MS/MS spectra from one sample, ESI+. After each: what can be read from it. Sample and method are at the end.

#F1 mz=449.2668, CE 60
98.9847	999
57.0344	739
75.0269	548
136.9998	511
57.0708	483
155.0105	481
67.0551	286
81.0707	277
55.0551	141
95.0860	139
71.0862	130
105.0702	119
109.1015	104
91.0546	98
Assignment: Fragments with one fitting formula: 109.1015 C8H13+, 105.0702 C8H9+, 95.0860 C7H11+, 91.0546 C7H7+, 81.0707 C6H9+, 71.0862 C5H11+, 67.0551 C5H7+, 57.0708 C4H9+, 55.0551 C4H7+. No formula scored well. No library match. Retention time: 351 s.

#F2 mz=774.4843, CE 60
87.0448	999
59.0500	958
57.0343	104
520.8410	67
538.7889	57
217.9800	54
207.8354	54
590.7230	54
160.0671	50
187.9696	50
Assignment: Fragments with one fitting formula: 87.0448 C4H7O2+, 59.0500 C3H7O+, 57.0343 C3H5O+. No formula scored well. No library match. Retention time: 503 s.

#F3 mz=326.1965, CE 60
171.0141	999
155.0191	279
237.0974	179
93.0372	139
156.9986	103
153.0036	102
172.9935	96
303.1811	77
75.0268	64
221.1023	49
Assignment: Tentative composition C17H28NO5+. The call may need more than this one scan. Some main peaks are unassigned, so the spectrum may be mixed. Retention time: 519 s.

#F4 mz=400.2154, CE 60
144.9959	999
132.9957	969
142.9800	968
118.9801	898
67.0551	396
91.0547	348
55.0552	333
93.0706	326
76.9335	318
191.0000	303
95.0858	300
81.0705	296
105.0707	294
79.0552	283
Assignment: Tentative composition C20H34NO5S+. Estimated probability 0.76. Retention time: 536 s.
Assigned peaks: 55.0552 C4H7+; 67.0551 C5H7+; 79.0552 C6H7+; 81.0705 C6H9+; 91.0547 C7H7+; 93.0706 C7H9+; 95.0858 C7H11+; 105.0707 C8H9+; 118.9801 C3H3O3S+; 132.9957 C4H5O3S+; 142.9800 C5H3O3S+; 144.9959 C5H5O3S+

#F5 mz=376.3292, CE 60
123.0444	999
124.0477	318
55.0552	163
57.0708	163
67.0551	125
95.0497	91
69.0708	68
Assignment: Composition C25H43O2+; not identified further. The selected precursor is its M+1 isotope peak. Estimated probability 0.97. Retention time: 613 s.

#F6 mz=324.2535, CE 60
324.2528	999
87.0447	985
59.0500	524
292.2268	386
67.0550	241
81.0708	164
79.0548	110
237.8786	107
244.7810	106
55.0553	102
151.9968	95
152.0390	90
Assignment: Fragments with one fitting formula: 87.0447 C4H7O2+, 81.0708 C6H9+, 79.0548 C6H7+, 67.0550 C5H7+, 59.0500 C3H7O+. No formula scored well. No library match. Retention time: 744 s.

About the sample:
MS platform: Thermo Q Exactive Orbitrap
Run type: pooled QC
Sample metadata: chromatography: Reversed phase; ACQUITY UPLC HSS T3 (100 x 2.1mm, 1.8um); duration: 2 weeks; material: Feces
Project: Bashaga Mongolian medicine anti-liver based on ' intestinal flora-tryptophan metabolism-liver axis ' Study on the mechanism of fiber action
